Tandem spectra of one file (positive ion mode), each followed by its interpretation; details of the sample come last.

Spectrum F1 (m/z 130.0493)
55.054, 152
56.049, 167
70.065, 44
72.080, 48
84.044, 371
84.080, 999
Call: Likely formula C5H7NO3 ([M+H]+, ion C5H8NO3+). Some main peaks are unassigned, so the spectrum may be mixed. Retention time: 260 s.

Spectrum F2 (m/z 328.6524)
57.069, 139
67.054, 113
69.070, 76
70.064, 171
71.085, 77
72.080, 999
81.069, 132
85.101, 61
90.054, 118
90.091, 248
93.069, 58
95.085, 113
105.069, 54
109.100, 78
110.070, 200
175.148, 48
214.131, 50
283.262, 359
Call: By mass alone: 110.070 C5H8N3+, 109.100 C8H13+, 105.069 C8H9+, 95.085 C7H11+, 93.069 C7H9+, 90.091 C4H12NO+, 90.054 C3H8NO2+, 85.101 C6H13+, 81.069 C6H9+, 72.080 C4H10N+, 71.085 C5H11+, 70.064 C4H8N+, 69.070 C5H9+, 67.054 C5H7+, 57.069 C4H9+. No formula scored well. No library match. Retention time: 260 s.

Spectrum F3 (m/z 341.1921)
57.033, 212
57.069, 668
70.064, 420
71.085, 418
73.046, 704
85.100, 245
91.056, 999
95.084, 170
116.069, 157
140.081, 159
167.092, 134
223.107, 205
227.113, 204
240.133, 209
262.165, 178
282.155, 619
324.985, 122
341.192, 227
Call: By mass alone: 167.092 C7H11N4O+, 140.081 C6H10N3O+, 116.069 C5H10NO2+, 95.084 C7H11+, 85.100 C6H13+, 71.085 C5H11+, 70.064 C4H8N+, 57.069 C4H9+, 57.033 C3H5O+. No formula scored well. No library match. Retention time: 261 s.

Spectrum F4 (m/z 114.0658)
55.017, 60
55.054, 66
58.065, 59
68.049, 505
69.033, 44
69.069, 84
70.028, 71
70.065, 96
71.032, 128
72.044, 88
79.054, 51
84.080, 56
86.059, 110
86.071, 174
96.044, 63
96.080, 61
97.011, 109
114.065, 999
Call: Likely formula C4H7N3O ([M+H]+, ion C4H8N3O+). Retention time: 262 s.

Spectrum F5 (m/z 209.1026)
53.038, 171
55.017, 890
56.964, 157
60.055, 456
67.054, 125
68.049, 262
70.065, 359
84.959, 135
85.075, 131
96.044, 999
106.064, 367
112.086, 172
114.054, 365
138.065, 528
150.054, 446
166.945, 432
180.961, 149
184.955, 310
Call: Best ion formula, uncertain: C9H13N4O2+. Retention time: 263 s.
Peak formulas, by exact mass: 53.038 = C4H5+ | 55.017 = C3H3O+ | 67.054 = C5H7+ | 68.049 = C4H6N+ | 70.065 = C4H8N+ | 85.075 = C4H9N2+ | 96.044 = C5H6NO+ | 106.064 = C7H8N+ | 112.086 = C5H10N3+ | 114.054 = C5H8NO2+ | 138.065 = C6H8N3O+ | 150.054 = C8H8NO2+

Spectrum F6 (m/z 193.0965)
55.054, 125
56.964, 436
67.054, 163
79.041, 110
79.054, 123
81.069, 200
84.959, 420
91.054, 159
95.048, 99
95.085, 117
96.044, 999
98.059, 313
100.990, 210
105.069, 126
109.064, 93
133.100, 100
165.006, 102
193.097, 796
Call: [M+H]+ of C10H12N2O2, probably cotinine N-oxide, CN1C(=O)CCC1c1ccc[n+]([O-])c1. Retention time: 263 s.
Candidates for C10H12N2O2 [M+H]+, with the chance of each: cotinine N-oxide, CN1C(=O)CCC1c1ccc[n+]([O-])c1, p=0.73 | something else, p=0.27
Peak formulas, by exact mass: 55.054 = C4H7+ | 67.054 = C5H7+ | 79.041 = C5H5N+• | 79.054 = C6H7+ | 81.069 = C6H9+ | 91.054 = C7H7+ | 95.048 = C6H7O+ | 95.085 = C7H11+ | 96.044 = C5H6NO+ | 98.059 = C5H8NO+ | 105.069 = C8H9+ | 109.064 = C7H9O+ | 193.097 = precursor

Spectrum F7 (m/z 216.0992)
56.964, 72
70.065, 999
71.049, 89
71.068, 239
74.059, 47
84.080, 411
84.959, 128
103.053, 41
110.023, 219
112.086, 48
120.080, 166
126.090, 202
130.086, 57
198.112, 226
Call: By mass alone: 130.086 C6H12NO2+, 126.090 C7H12NO+, 120.080 C8H10N+, 110.023 C5H4NO2+, 84.080 C5H10N+, 71.049 C4H7O+, 70.065 C4H8N+. No formula scored well. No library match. Retention time: 264 s.

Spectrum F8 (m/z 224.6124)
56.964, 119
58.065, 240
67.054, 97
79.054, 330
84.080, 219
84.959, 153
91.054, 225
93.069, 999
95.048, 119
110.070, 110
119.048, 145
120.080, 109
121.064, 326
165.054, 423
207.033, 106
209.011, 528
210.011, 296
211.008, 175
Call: No formula scored well. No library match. Retention time: 264 s.

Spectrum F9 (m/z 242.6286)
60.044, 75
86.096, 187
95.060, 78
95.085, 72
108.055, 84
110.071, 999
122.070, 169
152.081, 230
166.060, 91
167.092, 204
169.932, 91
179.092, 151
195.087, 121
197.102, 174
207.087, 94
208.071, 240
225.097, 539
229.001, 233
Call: No formula scored well. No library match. Retention time: 265 s.

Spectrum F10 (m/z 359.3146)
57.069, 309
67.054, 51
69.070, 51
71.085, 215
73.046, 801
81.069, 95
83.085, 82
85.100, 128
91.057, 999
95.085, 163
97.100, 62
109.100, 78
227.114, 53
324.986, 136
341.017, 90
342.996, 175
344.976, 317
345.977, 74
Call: Ion formula C21H43O4+; adduct and structure open. Some main peaks are unassigned, so the spectrum may be mixed. Retention time: 265 s.

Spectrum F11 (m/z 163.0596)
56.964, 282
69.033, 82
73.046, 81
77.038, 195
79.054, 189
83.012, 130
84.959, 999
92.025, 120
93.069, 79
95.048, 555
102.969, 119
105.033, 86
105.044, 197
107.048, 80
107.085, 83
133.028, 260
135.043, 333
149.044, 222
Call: Best ion formula, uncertain: C6H11O5+. Some main peaks are unassigned, so the spectrum may be mixed. Retention time: 265 s.

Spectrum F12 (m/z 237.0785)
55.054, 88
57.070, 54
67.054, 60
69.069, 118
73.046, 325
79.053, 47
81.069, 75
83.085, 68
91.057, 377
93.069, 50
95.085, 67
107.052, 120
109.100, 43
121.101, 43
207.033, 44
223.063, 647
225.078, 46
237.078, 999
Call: Reads as siloxane background ion. Retention time: 266 s.

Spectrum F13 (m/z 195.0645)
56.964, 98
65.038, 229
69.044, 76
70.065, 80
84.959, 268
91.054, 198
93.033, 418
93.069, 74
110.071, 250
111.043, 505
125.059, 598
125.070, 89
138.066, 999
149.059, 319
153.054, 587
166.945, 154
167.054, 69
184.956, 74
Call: Likely formula C10H10O4 ([M+H]+, ion C10H11O4+). Retention time: 266 s.
Candidates for C10H10O4 [M+H]+, with the chance of each: Vanillin acetate, COc1cc(C=O)ccc1OC(C)=O, p=0.11 | 3-acetyl-4-hydroxy-5-methoxybenzaldehyde, COc1cc(C=O)cc(C(C)=O)c1O, p=0.07 | something else, p=0.82
Peak formulas, by exact mass: 65.038 = C5H5+ | 91.054 = C7H7+ | 93.033 = C6H5O+ | 93.069 = C7H9+ | 111.043 = C6H7O2+ | 125.059 = C7H9O2+ | 149.059 = C9H9O2+ | 153.054 = C8H9O3+

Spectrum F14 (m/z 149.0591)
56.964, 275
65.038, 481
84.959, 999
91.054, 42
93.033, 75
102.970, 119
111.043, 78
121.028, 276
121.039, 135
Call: Best ion formula, uncertain: C9H9O2+. Some main peaks are unassigned, so the spectrum may be mixed. Retention time: 266 s.

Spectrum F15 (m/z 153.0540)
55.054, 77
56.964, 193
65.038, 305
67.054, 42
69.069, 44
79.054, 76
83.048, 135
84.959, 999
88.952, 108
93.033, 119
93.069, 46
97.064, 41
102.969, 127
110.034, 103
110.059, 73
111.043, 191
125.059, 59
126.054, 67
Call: Best ion formula, uncertain: C8H9O3+. Some main peaks are unassigned, so the spectrum may be mixed. Retention time: 266 s.

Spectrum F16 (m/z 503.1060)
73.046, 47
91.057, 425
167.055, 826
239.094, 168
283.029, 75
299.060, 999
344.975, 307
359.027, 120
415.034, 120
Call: Reads as siloxane background ion. Retention time: 267 s.

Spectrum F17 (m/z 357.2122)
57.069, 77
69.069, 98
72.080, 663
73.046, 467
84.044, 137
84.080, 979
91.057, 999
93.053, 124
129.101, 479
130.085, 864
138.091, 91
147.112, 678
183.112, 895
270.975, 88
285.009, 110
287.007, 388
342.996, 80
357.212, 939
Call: Likely formula C16H28N4O5 ([M+H]+, ion C16H29N4O5+). Retention time: 267 s.
Candidates, with the chance of each: PyroGlu-Val-Lys, CC(C)C(NC(=O)C1CCC(=O)N1)C(=O)NC(CCCCN)C(=O)O as [M+H]+, p=0.47 | glutamylvalyllysine, CC(C)C(NC(=O)C(N)CCC(=O)O)C(=O)NC(CCCCN)C(=O)O as [M+H-H2O]+, p=0.08 | something else, p=0.45
Peak formulas, by exact mass: 57.069 = C4H9+ | 69.069 = C5H9+ | 72.080 = C4H10N+ | 84.044 = C4H6NO+ | 84.080 = C5H10N+ | 93.053 = C3H9O3+ | 129.101 = C6H13N2O+ | 130.085 = C6H12NO2+ | 138.091 = C8H12NO+ | 147.112 = C6H15N2O2+ | 183.112 = C9H15N2O2+ | 357.212 = precursor

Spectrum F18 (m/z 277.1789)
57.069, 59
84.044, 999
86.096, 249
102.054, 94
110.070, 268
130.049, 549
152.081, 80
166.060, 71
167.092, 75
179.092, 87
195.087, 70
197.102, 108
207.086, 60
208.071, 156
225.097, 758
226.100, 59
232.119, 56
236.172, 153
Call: By mass alone: 86.096 C5H12N+, 84.044 C4H6NO+, 57.069 C4H9+. No formula scored well. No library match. Retention time: 267 s.

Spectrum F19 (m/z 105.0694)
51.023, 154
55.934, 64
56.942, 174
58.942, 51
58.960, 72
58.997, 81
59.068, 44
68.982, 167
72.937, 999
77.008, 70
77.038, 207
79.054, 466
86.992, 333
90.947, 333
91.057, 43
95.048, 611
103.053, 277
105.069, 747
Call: Best ion formula, uncertain: C8H9+. Retention time: 267 s.

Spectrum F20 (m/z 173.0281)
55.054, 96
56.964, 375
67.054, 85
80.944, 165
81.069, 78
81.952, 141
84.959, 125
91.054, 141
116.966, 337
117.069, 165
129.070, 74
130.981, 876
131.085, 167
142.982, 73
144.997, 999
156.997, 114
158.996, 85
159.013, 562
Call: Reads as inorganic or metal-containing ion. A better scan would help confirm this. Retention time: 267 s.

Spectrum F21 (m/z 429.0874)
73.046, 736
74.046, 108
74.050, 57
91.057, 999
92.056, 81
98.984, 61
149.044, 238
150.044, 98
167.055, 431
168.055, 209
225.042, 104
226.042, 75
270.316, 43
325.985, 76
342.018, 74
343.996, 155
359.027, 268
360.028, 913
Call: Reads as siloxane background ion. A better scan would help confirm this. Retention time: 267 s.

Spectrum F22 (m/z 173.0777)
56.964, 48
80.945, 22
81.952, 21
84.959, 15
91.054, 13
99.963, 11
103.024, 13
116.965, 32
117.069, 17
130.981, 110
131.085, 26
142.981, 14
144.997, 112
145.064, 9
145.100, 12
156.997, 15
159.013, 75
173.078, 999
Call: Best ion formula, uncertain: C6H14NaO4+. This ion alone may not settle the call. Retention time: 268 s.

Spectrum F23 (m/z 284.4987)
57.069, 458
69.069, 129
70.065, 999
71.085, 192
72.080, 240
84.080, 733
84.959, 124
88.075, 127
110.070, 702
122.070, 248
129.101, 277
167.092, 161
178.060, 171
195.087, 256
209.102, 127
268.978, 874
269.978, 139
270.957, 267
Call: By mass alone: 84.080 C5H10N+, 72.080 C4H10N+, 71.085 C5H11+, 70.065 C4H8N+, 69.069 C5H9+, 57.069 C4H9+. No formula scored well. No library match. Retention time: 268 s.

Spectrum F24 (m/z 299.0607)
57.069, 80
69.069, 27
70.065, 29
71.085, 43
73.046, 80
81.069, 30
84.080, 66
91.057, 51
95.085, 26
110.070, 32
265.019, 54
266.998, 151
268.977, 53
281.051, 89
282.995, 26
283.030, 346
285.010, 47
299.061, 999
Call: By mass alone: 110.070 C5H8N3+, 95.085 C7H11+, 84.080 C5H10N+, 81.069 C6H9+, 71.085 C5H11+, 70.065 C4H8N+, 69.069 C5H9+, 57.069 C4H9+. No formula scored well. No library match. Retention time: 268 s.

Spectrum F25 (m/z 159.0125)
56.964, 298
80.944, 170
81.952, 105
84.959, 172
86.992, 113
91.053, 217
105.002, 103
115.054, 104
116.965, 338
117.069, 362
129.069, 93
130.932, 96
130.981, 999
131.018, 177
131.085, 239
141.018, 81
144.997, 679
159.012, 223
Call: Precursor loses CO to 131.018, C2H4 to 130.981, C3H6 to 116.965. No formula scored well. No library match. Retention time: 268 s.

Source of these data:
Organism or sample type: Homo sapiens
Instrument: Orbitrap Fusion Lumos
Group: suite 3 material C
Extract: cold ethanol protein precipitation
Method: C18 HSS T3, positive mode
Material: plasma (NIST RM 8231 suite)
Study: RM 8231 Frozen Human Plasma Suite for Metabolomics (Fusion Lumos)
